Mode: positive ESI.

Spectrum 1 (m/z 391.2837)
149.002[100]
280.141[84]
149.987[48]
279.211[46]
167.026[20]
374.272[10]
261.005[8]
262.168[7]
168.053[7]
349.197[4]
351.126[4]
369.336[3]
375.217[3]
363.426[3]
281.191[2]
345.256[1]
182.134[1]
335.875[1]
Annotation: Ion formula probably C24H39O4+. This scan alone may not settle the call. Some main peaks are unassigned, so the spectrum may be mixed. RT 12.6 min.

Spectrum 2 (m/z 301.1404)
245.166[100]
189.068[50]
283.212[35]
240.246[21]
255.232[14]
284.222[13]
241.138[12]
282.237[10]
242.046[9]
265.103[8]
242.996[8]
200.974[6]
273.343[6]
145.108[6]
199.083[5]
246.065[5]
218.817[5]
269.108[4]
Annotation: Ion formula probably C16H22NaO4+. This scan alone may not settle the call. Some main peaks are unassigned, so the spectrum may be mixed. RT 12.6 min.

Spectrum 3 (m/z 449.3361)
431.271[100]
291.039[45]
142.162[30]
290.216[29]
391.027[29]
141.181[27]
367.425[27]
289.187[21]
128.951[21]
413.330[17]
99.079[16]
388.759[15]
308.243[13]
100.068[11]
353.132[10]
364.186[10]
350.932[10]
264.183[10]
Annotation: Ion formula probably C26H45N2O4+. This scan alone may not settle the call. Some main peaks are unassigned, so the spectrum may be mixed. RT 12.6 min.

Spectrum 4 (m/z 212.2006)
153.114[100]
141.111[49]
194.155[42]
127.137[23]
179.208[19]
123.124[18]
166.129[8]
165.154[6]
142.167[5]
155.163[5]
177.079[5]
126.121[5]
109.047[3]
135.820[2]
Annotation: Ion formula probably C13H26NO+. This scan alone may not settle the call. Some main peaks are unassigned, so the spectrum may be mixed. RT 12.7 min.

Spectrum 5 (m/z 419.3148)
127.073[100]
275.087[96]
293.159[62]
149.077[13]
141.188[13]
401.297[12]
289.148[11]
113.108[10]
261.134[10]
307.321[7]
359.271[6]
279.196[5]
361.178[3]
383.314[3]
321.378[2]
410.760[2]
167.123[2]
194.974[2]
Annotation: Composition C26H43O4+; not identified further. This scan alone may not settle the call. Some main peaks are unassigned, so the spectrum may be mixed. RT 12.7 min.

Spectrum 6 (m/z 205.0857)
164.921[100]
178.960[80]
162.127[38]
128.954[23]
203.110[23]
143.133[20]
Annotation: Reads as inorganic or metal-containing ion. RT 12.7 min.

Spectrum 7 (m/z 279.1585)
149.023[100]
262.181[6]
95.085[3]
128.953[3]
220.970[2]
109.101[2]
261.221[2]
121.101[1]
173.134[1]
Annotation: Ion C16H23O4+, likely [M+H]+ of C16H22O4; structure open. RT 12.9 min.
Candidates for C16H22O4 [M+H]+, with the chance of each: 30% Dibutyl phthalate, CCCCOC(=O)c1ccccc1C(=O)OCCCC; 11% Diisobutyl phthalate, CC(C)COC(=O)c1ccccc1C(=O)OCC(C)C; 7% MEHP, CCCCC(CC)COC(=O)c1ccccc1C(=O)O; 5% Octyl hydrogen phthalate, CCCCCCCCOC(=O)c1ccccc1C(=O)O; 47% other

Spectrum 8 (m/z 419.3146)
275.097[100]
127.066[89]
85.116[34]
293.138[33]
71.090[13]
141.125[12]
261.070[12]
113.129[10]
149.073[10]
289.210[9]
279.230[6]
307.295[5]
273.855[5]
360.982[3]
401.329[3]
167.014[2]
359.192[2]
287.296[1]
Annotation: Composition C26H43O4+; not identified further. This scan alone may not settle the call. Some main peaks are unassigned, so the spectrum may be mixed. RT 13.1 min.

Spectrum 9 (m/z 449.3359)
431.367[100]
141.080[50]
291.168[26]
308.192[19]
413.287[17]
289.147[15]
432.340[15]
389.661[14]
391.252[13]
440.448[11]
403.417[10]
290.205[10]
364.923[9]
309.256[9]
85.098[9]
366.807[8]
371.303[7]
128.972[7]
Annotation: Ion formula probably C26H45N2O4+. This scan alone may not settle the call. Some main peaks are unassigned, so the spectrum may be mixed. RT 13.1 min.

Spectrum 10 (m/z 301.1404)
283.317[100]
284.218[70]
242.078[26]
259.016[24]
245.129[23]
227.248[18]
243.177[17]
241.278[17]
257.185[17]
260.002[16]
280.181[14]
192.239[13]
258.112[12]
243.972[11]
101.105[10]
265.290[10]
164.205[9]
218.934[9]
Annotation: Composition C16H22NaO4+; not identified further. This ion alone may not settle the call. Some main peaks are unassigned, so the spectrum may be mixed. RT 13.4 min.

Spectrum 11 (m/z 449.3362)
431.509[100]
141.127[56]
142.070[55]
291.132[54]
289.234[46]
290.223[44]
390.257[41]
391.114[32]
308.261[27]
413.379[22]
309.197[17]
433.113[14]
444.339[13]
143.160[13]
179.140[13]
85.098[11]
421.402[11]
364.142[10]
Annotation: Ion formula probably C26H45N2O4+. This scan alone may not settle the call. Some main peaks are unassigned, so the spectrum may be mixed. RT 13.5 min.

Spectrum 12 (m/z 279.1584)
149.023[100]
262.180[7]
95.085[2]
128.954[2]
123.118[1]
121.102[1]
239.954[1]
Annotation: Ion C16H23O4+, likely [M+H]+ of C16H22O4; structure open. Class: Benzene and substituted derivatives. RT 13.6 min.
Candidates for C16H22O4 [M+H]+, with the chance of each: 30% Dibutyl phthalate, CCCCOC(=O)c1ccccc1C(=O)OCCCC; 11% Diisobutyl phthalate, CC(C)COC(=O)c1ccccc1C(=O)OCC(C)C; 7% MEHP, CCCCC(CC)COC(=O)c1ccccc1C(=O)O; 5% Octyl hydrogen phthalate, CCCCCCCCOC(=O)c1ccccc1C(=O)O; 47% other

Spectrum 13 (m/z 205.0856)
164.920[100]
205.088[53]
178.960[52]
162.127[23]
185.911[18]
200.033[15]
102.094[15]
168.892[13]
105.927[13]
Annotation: Ion formula probably C12H13O3+. This scan alone may not settle the call. RT 13.6 min.

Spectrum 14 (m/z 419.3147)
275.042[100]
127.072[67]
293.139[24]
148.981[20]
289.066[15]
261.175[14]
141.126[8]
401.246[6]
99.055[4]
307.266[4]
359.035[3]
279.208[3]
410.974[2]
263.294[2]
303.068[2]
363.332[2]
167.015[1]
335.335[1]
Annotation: Composition C26H43O4+; not identified further. This scan alone may not settle the call. Some main peaks are unassigned, so the spectrum may be mixed. RT 13.7 min.

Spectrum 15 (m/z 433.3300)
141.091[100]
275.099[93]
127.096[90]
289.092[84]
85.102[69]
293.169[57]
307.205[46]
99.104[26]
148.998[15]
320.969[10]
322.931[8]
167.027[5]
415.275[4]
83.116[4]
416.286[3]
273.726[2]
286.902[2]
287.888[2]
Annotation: Ion formula probably C27H45O4+. This scan alone may not settle the call. Some main peaks are unassigned, so the spectrum may be mixed. RT 13.9 min.

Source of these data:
Instrument: LTQ Velos ETD
Run type: pooled QC
Method: LC-MS/MS lipidomics positive mode
Study: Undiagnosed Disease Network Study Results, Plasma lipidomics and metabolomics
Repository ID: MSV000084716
